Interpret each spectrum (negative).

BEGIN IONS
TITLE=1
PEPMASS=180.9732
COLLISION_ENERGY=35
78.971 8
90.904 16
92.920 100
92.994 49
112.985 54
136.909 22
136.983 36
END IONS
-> Ion formula probably C3HF3NaO4-. This ion alone may not settle the call. Confidence 0.81. RT 13.3 min.
Peaks:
- 112.985 = C2F3O2-
- 136.983 = C2HF3NaO2-

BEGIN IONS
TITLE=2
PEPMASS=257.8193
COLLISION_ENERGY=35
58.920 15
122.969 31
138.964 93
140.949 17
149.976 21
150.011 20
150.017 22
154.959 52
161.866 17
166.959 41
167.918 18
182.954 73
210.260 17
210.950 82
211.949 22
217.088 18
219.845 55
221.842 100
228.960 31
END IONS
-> Reads as inorganic or metal-containing ion. Confidence 0.80. RT 13.2 min.

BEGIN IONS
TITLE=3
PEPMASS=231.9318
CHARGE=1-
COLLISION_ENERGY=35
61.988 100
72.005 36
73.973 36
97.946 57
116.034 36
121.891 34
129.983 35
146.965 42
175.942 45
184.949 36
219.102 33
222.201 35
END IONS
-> Reads as inorganic or metal-containing ion. A better scan would help confirm this. Confidence 0.78. RT 13.2 min.

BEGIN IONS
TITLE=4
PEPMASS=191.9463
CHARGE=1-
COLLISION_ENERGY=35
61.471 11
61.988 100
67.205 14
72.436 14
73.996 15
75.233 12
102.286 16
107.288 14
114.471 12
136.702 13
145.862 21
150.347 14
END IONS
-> Reads as inorganic or metal-containing ion. A better scan would help confirm this. Confidence 0.78. The spectrum may be mixed. RT 13.3 min.

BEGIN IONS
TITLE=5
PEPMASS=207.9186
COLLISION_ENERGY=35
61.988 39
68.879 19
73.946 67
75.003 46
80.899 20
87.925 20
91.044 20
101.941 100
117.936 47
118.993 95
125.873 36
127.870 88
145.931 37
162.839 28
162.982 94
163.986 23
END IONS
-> Reads as inorganic or metal-containing ion. Confidence 0.80. The spectrum may be mixed. RT 13.3 min.

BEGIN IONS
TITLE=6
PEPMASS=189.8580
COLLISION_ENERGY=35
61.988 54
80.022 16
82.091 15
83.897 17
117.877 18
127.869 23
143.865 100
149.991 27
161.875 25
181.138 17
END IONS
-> Reads as inorganic or metal-containing ion. Confidence 0.80. RT 13.4 min.

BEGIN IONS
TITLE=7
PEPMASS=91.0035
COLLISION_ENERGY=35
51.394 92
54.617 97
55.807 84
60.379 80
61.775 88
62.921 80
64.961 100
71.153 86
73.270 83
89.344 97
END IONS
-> Reads as inorganic or metal-containing ion. A better scan would help confirm this. Confidence 0.78. RT 13.2 min.

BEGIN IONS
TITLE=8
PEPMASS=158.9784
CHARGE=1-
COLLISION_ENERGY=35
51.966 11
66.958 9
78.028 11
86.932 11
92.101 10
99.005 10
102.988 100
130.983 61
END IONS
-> Reads as magnesium adduct ion (MgC3H3O6-). A better scan would help confirm this. Confidence 0.84. RT 13.4 min.

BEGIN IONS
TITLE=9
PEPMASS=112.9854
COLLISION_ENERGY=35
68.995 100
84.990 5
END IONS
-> [M-H]- of C2HF3O2; best candidate, uncertain: Trifluoroacetic acid, O=C(O)C(F)(F)F. Confidence 0.60. RT 13.2 min.
Peaks:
- 68.995 = CF3-
- 84.990 = CF3O-
Possible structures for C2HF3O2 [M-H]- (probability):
- Trifluoroacetic acid, O=C(O)C(F)(F)F (0.60)
- not listed (0.40)

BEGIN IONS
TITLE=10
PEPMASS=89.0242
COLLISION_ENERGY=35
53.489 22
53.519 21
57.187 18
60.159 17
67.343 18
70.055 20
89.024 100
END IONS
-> Ion formula C3H5O3-; adduct and structure open. A better scan would help confirm this. Much of the strong signal is not assigned to this ion. RT 13.2 min.

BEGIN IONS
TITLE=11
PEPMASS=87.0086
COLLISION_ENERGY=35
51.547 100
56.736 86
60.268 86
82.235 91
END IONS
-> Ion formula C3H3O3-; adduct and structure open. May be an in-source fragment. Much of the strong signal is not assigned to this ion. RT 13.2 min.

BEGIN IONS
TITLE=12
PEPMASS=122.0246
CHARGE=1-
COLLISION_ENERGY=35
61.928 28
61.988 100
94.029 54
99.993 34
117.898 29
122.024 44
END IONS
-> Reads as inorganic or metal-containing ion. Confidence 0.65. RT 13.4 min.

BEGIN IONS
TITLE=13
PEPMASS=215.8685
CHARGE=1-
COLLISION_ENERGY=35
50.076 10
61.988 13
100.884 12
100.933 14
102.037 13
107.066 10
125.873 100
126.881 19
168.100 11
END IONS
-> Reads as inorganic or metal-containing ion. Confidence 0.80. RT 13.2 min.

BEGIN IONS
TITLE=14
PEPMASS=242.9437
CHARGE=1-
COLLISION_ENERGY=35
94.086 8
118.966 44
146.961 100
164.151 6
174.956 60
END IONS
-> Reads as inorganic or metal-containing ion. A better scan would help confirm this. Confidence 0.78. RT 13.2 min.

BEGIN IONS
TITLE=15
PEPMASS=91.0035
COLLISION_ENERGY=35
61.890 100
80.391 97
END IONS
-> Reads as inorganic or metal-containing ion. A better scan would help confirm this. Confidence 0.78. RT 13.3 min.

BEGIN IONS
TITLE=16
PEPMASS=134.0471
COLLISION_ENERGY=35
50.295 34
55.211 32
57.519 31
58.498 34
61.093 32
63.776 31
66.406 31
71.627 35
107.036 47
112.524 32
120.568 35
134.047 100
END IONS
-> Ion formula probably C5H4N5-. A better scan would help confirm this. Much of the strong signal is not assigned to this ion. RT 13.2 min.

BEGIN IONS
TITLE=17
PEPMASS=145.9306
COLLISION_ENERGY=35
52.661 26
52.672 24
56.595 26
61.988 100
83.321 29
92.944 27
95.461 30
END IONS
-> Reads as inorganic or metal-containing ion. A better scan would help confirm this. Confidence 0.78. RT 13.4 min.

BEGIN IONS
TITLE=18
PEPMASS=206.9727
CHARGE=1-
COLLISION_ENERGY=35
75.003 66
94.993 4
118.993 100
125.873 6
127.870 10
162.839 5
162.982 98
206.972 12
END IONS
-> Reads as inorganic or metal-containing ion. A better scan would help confirm this. Confidence 0.78. RT 13.2 min.

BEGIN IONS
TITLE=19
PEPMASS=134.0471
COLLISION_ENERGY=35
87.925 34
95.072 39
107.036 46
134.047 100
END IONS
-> Ion C5H4N5-, likely [M-H]- of C5H5N5; structure open. RT 13.4 min.

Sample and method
Sample origin: Vibrio cholerae
Mass spectrometer: Thermo Fusion Orbitrap
Strain: N16961 background
Method: rp neg
Material: bacterial cells
Sample: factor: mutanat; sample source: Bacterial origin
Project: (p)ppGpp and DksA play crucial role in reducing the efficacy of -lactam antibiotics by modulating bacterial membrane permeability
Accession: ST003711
